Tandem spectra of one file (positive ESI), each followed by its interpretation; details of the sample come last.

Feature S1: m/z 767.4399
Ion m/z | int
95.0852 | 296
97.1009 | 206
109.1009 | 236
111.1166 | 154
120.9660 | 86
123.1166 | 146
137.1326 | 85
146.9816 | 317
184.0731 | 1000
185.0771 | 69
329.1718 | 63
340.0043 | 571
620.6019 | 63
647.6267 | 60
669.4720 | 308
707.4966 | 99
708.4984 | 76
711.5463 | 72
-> Fragments with one fitting formula: 137.1326 C10H17+, 123.1166 C9H15+, 111.1166 C8H15+, 109.1009 C8H13+, 97.1009 C7H13+, 95.0852 C7H11+. Formula: undetermined. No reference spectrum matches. Retention time: 3914 s.

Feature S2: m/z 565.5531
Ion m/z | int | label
95.0851 | 361 | C7H11+
97.1008 | 227 | C7H13+
99.1165 | 104 | C7H15+
109.1009 | 271 | C8H13+
111.1164 | 127 | C8H15+
113.1323 | 83 | C8H17+
123.1165 | 178 | C9H15+
125.1324 | 56 | C9H17+
127.1479 | 60 | C9H19+
137.1324 | 99 | C10H17+
239.2367 | 330 | C16H31O+
257.2472 | 87 | C16H33O2+
282.2784 | 177 | 
297.2782 | 225 | C19H37O2+
299.3045 | 62 | 
310.3098 | 157 | 
327.3359 | 74 | 
565.5558 | 1000 | C37H73O3+ precursor
-> Tentative composition C37H73O3+. Another ion of the same compound would help confirm this. Retention time: 3917 s.

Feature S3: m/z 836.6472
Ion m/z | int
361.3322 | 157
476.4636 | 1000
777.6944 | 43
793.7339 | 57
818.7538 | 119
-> Ion formula C49H91NO7P+; adduct and structure open. A better scan would help confirm this. Retention time: 3927 s.

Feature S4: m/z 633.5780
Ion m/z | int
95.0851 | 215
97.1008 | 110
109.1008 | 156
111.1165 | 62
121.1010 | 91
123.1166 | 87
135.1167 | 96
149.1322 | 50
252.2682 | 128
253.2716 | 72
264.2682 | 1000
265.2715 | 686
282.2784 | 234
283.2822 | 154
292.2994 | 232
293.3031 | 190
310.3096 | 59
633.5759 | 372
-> Tentative composition C41H77O4+. A better scan would help confirm this. Some main peaks are unassigned, so the spectrum may be mixed. Retention time: 3927 s.

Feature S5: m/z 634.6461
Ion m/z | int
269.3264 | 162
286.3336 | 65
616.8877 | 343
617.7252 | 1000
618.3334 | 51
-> Ion formula C42H84NO2+; adduct and structure open. A better scan would help confirm this. Some main peaks are unassigned, so the spectrum may be mixed. Retention time: 3930 s.

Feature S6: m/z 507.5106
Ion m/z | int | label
95.0853 | 254 | C7H11+
97.1009 | 213 | C7H13+
103.0752 | 48 | C5H11O2+
109.1010 | 209 | C8H13+
111.1167 | 142 | C8H15+
123.1168 | 154 | C9H15+
125.0960 | 61 | C8H13O+
125.1325 | 64 | C9H17+
135.1168 | 72 | C10H15+
137.1326 | 83 | C10H17+
139.1119 | 90 | C9H15O+
149.1326 | 85 | C11H17+
153.1275 | 75 | C10H17O+
163.1483 | 61 | C12H19+
167.1430 | 68 | C11H19O+
433.4404 | 65 | C30H57O+
453.4668 | 1000 | C30H61O2+
454.4704 | 264 | 
-> Tentative composition C34H67O2+. Retention time: 3945 s.

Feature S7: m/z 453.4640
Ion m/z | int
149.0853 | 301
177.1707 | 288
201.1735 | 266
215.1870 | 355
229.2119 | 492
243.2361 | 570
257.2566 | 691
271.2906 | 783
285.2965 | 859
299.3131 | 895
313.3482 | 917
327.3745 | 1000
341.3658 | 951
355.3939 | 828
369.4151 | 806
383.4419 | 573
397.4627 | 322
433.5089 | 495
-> Tentative composition C30H61O2+. Some main peaks are unassigned, so the spectrum may be mixed. Retention time: 3947 s.

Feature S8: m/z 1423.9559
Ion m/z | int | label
95.0853 | 46 | C7H11+
121.1011 | 40 | C9H13+
237.2212 | 41 | C16H29O+
256.9586 | 126 | C3H8NaO8P2+
265.2525 | 57 | C18H33O+
274.9690 | 1000 | C3H10NaO9P2+
547.4716 | 64 | 
549.4874 | 87 | 
575.5032 | 600 | 
576.5065 | 131 | 
601.5187 | 77 | 
603.5342 | 61 | 
-> A weak lead: CL 68:4, C77H142O17P2, [M+Na]+. Retention time: 3949 s.

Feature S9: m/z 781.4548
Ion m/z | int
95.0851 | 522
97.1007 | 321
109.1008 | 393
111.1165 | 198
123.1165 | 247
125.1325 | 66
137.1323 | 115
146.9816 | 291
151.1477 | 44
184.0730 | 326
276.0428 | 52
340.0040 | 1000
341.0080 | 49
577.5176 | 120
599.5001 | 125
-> Fragments with one fitting formula: 137.1323 C10H17+, 125.1325 C9H17+, 123.1165 C9H15+, 111.1165 C8H15+, 109.1008 C8H13+, 97.1007 C7H13+, 95.0851 C7H11+. Formula: undetermined. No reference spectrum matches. Retention time: 3951 s.

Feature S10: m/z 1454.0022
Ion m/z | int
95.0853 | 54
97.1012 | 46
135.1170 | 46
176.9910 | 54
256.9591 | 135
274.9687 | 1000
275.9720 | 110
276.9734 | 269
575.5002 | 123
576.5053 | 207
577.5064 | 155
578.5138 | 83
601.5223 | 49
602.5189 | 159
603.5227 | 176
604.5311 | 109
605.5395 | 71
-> Tentative composition C81H147O17P2+. Another ion of the same compound would help confirm this. Retention time: 3962 s.

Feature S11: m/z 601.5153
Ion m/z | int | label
91.0539 | 123 | C7H7+
93.0695 | 315 | C7H9+
95.0852 | 1000 | C7H11+
97.1008 | 288 | C7H13+
107.0853 | 293 | C8H11+
109.1009 | 619 | C8H13+
111.1166 | 124 | C8H15+
119.0854 | 110 | C9H11+
121.1011 | 481 | C9H13+
123.1167 | 321 | C9H15+
133.1011 | 162 | C10H13+
135.1167 | 417 | C10H15+
137.1324 | 144 | C10H17+
147.1168 | 101 | C11H15+
149.1324 | 213 | C11H17+
161.1325 | 114 | C12H17+
163.1481 | 126 | C12H19+
265.2524 | 110 | C18H33O+
-> C39H69O4+; most likely C39H70O5 as [M+H-H2O]+. No structure assigned. Retention time: 3968 s.

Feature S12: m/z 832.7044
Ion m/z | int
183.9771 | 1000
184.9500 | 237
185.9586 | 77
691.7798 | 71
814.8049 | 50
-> Tentative composition C48H97NO7P+. What was isolated is the M+2 isotope of that ion. Retention time: 3999 s.

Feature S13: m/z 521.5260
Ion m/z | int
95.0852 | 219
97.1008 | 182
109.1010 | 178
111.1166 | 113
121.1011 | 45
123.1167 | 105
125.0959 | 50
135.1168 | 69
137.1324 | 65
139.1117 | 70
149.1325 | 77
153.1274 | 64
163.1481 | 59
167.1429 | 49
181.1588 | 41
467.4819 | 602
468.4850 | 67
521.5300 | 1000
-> Reads as inorganic or metal-containing ion. A better scan would help confirm this. Retention time: 4004 s.

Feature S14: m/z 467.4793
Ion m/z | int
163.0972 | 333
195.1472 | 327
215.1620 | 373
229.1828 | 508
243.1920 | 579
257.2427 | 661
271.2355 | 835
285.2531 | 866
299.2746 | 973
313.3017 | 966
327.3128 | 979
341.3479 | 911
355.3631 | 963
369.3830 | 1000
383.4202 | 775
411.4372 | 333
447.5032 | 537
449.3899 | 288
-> Tentative composition C31H63O2+. A better scan would help confirm this. Some main peaks are unassigned, so the spectrum may be mixed. Retention time: 4006 s.

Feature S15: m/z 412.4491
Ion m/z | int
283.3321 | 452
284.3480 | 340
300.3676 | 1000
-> Tentative composition C27H58NO+. A better scan would help confirm this. Some main peaks are unassigned, so the spectrum may be mixed. Retention time: 4009 s.

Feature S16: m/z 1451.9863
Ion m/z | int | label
95.0851 | 43 | C7H11+
256.9583 | 122 | C3H8NaO8P2+
265.2523 | 74 | C18H33O+
274.9687 | 1000 | C3H10NaO9P2+
575.5027 | 404 | 
576.5061 | 87 | 
577.5161 | 52 | 
601.5188 | 55 | 
603.5336 | 390 | 
604.5373 | 80 | 
-> C79H146NaO17P2+; most likely C79H146O17P2 as [M+Na]+. No structure assigned. Class: Glycerophospholipids. Retention time: 4016 s.

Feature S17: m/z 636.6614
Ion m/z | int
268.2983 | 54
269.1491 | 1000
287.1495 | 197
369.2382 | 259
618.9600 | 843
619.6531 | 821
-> Ion formula C42H86NO2+; adduct and structure open. A better scan would help confirm this. Some main peaks are unassigned, so the spectrum may be mixed. Retention time: 4019 s.

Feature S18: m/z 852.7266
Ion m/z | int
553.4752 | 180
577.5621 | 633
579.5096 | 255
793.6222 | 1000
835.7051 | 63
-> Tentative composition C51H98NO8+. A better scan would help confirm this. Retention time: 4024 s.

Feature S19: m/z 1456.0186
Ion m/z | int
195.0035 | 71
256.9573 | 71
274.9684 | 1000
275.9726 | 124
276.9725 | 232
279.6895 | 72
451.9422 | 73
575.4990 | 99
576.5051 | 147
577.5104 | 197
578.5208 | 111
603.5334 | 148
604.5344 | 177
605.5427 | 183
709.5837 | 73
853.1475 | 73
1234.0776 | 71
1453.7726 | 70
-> Tentative composition C81H149O17P2+. Another ion of the same compound would help confirm this. Retention time: 4026 s.

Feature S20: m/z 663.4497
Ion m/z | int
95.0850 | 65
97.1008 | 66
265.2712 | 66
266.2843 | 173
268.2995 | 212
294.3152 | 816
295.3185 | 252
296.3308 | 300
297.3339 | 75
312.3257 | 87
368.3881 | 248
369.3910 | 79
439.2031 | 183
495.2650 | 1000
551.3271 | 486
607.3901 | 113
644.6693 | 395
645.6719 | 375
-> C42H64O4P+; most likely C42H63O4P as [M+H]+. No structure assigned. Retention time: 4030 s.

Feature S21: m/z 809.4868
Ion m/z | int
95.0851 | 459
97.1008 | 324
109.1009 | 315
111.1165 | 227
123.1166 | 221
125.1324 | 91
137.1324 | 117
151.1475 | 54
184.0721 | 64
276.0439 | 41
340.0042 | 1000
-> Fragments with one fitting formula: 151.1475 C11H19+, 137.1324 C10H17+, 125.1324 C9H17+, 123.1166 C9H15+, 111.1165 C8H15+, 109.1009 C8H13+, 97.1008 C7H13+, 95.0851 C7H11+. Formula: undetermined. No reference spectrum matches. Retention time: 4040 s.

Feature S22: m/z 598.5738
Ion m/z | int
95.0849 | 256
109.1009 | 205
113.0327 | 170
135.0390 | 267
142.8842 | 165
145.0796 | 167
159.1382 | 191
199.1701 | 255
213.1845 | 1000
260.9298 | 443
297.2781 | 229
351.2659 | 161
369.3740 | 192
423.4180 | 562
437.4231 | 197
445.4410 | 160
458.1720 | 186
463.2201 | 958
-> Tentative composition C37H76NO4+. A better scan would help confirm this. Retention time: 4044 s.

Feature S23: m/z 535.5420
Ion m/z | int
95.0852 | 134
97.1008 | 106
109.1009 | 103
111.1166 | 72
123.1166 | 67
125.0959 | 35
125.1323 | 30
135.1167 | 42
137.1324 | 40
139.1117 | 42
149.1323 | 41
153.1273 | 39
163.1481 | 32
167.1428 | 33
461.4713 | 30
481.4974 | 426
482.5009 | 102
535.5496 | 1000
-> Reads as inorganic or metal-containing ion. A better scan would help confirm this. Retention time: 4045 s.

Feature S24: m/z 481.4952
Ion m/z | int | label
95.0852 | 323 | C7H11+
97.1009 | 436 | C7H13+
103.0751 | 542 | C5H11O2+
109.1010 | 257 | C8H13+
111.1166 | 192 | C8H15+
117.0909 | 255 | C6H13O2+
121.1010 | 298 | C9H13+
125.0959 | 297 | C8H13O+
135.1167 | 394 | C10H15+
139.1117 | 376 | C9H15O+
149.1324 | 356 | C11H17+
153.1273 | 315 | C10H17O+
163.1481 | 266 | C12H19+
167.1429 | 209 | C11H19O+
215.2004 | 201 | C13H27O2+
229.2161 | 209 | C14H29O2+
243.2317 | 193 | C15H31O2+
481.4978 | 1000 | C32H65O2+ precursor
-> Tentative composition C32H65O2+. Class: Fatty Acyls. Retention time: 4047 s.

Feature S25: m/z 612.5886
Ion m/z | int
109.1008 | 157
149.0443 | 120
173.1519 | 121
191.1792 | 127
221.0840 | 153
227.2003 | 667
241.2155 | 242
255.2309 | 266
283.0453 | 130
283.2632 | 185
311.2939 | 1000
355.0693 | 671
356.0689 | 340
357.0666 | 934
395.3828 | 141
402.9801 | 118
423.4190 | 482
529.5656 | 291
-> Tentative composition C38H78NO4+. A better scan would help confirm this. Retention time: 4076 s.

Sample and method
Species: Homo sapiens
MS platform: LTQ Orbitrap Velos
Study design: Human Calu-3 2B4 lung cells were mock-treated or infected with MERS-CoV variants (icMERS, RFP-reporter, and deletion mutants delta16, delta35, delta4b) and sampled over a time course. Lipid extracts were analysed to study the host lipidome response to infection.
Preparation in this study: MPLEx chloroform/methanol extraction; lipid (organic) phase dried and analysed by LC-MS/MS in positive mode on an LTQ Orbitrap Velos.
Method: lipidomics, positive mode
Time: 18 hours
Treatment: MERS-CoV delta16 mutant infection
Material: Calu-3 2B4 cells
Project: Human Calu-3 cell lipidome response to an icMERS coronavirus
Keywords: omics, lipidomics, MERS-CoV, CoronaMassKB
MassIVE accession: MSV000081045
